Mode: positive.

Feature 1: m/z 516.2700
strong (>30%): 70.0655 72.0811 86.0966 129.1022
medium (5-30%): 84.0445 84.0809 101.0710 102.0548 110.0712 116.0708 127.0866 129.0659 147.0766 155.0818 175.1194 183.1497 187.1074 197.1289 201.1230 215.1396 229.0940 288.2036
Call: By mass alone: 155.0818 C7H11N2O2+, 147.0766 C5H11N2O3+, 129.0659 C5H9N2O2+, 127.0866 C6H11N2O+, 116.0708 C5H10NO2+, 110.0712 C5H8N3+, 102.0548 C4H8NO2+, 101.0710 C4H9N2O+, 86.0966 C5H12N+, 84.0809 C5H10N+, 84.0445 C4H6NO+, 72.0811 C4H10N+, 70.0655 C4H8N+. Often a marker: 110.0712 (histidine immonium), 86.0966 (leucine or isoleucine immonium), 84.0809 (lysine or pipecolate immonium); isomers are possible. Tentative formulas, best first: C27H38N3O7+ 0.34. RT 0.6 min.

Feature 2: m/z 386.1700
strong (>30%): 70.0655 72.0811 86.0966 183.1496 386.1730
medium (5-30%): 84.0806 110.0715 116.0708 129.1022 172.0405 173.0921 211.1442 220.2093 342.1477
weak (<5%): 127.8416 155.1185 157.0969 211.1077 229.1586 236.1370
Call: By mass alone: 173.0921 C7H13N2O3+, 116.0708 C5H10NO2+, 110.0715 C5H8N3+, 86.0966 C5H12N+, 84.0806 C5H10N+, 72.0811 C4H10N+, 70.0655 C4H8N+. Often a marker: 110.0715 (histidine immonium), 86.0966 (leucine or isoleucine immonium), 70.0655 (proline immonium); isomers are possible. Tentative formulas, best first: C20H24N3O5+ 0.12. RT 1.2 min.

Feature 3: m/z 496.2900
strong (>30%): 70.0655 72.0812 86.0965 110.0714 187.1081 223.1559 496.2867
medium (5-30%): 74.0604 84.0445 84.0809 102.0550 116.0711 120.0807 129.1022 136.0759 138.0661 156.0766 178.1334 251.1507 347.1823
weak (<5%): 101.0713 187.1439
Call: By mass alone: 156.0766 C6H10N3O2+, 138.0661 C6H8N3O+, 136.0759 C8H10NO+, 120.0807 C8H10N+, 116.0711 C5H10NO2+, 110.0714 C5H8N3+, 102.0550 C4H8NO2+, 86.0965 C5H12N+, 84.0809 C5H10N+, 84.0445 C4H6NO+, 74.0604 C3H8NO+, 72.0812 C4H10N+, 70.0655 C4H8N+. Often a marker: 120.0807 (phenylalanine immonium), 110.0714 (histidine immonium), 86.0965 (leucine or isoleucine immonium); isomers are possible. RT 2.1 min.

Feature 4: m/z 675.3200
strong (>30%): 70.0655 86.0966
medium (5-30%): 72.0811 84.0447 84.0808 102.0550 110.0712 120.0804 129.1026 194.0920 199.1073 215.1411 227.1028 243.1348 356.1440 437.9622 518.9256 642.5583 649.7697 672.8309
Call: By mass alone: 120.0804 C8H10N+, 110.0712 C5H8N3+, 102.0550 C4H8NO2+, 86.0966 C5H12N+, 84.0808 C5H10N+, 84.0447 C4H6NO+, 72.0811 C4H10N+, 70.0655 C4H8N+. Often a marker: 86.0966 (leucine or isoleucine immonium), 84.0808 (lysine or pipecolate immonium), 70.0655 (proline immonium); isomers are possible. RT 2.1 min.

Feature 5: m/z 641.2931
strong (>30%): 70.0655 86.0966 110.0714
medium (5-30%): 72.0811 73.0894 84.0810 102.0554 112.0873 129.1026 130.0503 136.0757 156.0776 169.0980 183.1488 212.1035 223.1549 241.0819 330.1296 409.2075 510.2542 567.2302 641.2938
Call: By mass alone: 169.0980 C8H13N2O2+, 136.0757 C8H10NO+, 130.0503 C5H8NO3+, 112.0873 C5H10N3+, 110.0714 C5H8N3+, 102.0554 C4H8NO2+, 86.0966 C5H12N+, 84.0810 C5H10N+, 72.0811 C4H10N+, 70.0655 C4H8N+. Often a marker: 136.0757 (tyrosine immonium), 110.0714 (histidine immonium), 86.0966 (leucine or isoleucine immonium); isomers are possible. RT 2.2 min.

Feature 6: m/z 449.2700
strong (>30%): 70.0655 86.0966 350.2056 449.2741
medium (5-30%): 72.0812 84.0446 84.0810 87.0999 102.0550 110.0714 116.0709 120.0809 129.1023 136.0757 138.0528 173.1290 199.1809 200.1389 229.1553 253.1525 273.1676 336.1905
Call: By mass alone: 173.1290 C8H17N2O2+, 136.0757 C8H10NO+, 120.0809 C8H10N+, 116.0709 C5H10NO2+, 110.0714 C5H8N3+, 102.0550 C4H8NO2+, 86.0966 C5H12N+, 84.0810 C5H10N+, 84.0446 C4H6NO+, 72.0812 C4H10N+, 70.0655 C4H8N+. Often a marker: 120.0809 (phenylalanine immonium), 110.0714 (histidine immonium), 86.0966 (leucine or isoleucine immonium); isomers are possible. RT 2.7 min.

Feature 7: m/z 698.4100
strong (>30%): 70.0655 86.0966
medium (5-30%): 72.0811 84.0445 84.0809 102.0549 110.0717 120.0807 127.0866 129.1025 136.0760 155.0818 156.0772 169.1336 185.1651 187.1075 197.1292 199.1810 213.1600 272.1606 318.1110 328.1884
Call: By mass alone: 169.1336 C9H17N2O+, 156.0772 C6H10N3O2+, 155.0818 C7H11N2O2+, 136.0760 C8H10NO+, 127.0866 C6H11N2O+, 120.0807 C8H10N+, 110.0717 C5H8N3+, 102.0549 C4H8NO2+, 86.0966 C5H12N+, 84.0809 C5H10N+, 84.0445 C4H6NO+, 72.0811 C4H10N+, 70.0655 C4H8N+. Often a marker: 110.0717 (histidine immonium), 86.0966 (leucine or isoleucine immonium), 70.0655 (proline immonium); isomers are possible. RT 2.9 min.

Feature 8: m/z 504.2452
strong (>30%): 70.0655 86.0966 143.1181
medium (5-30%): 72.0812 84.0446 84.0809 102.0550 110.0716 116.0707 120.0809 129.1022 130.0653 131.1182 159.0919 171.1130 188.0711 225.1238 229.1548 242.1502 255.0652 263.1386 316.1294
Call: Ion C24H34N5O7+, likely [M+H]+ of C24H33N5O7; structure open. A better scan would help confirm this. (p = 0.78). RT 3.1 min.
Peaks: 316.1294 C16H18N3O4+ (C8H16N2O3 lost); 263.1386 C14H19N2O3+; 255.0652 C15H11O4+; 242.1502 C11H20N3O3+; 229.1548 C11H21N2O3+; 225.1238 C11H17N2O3+; 188.0711 C11H10NO2+; 171.1130 C8H15N2O2+; 159.0919 C10H11N2+; 143.1181 C7H15N2O+; 131.1182 C6H15N2O+; 130.0653 C9H8N+; 120.0809 C8H10N+; 116.0707 C5H10NO2+; 110.0716 C5H8N3+; 102.0550 C4H8NO2+; 86.0966 C5H12N+; 84.0809 C5H10N+; 84.0446 C4H6NO+; 72.0812 C4H10N+; 70.0655 C4H8N+

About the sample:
Organism or sample type: Mus musculus
Instrument: Q Exactive
Preparation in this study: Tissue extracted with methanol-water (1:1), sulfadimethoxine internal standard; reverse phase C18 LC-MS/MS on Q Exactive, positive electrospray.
Extract: methanol-water (1:1)
Method: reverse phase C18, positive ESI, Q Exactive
Material: jejunum
Project: ABX 3D Mouse Plates 1-16
Tags: 3DMouse
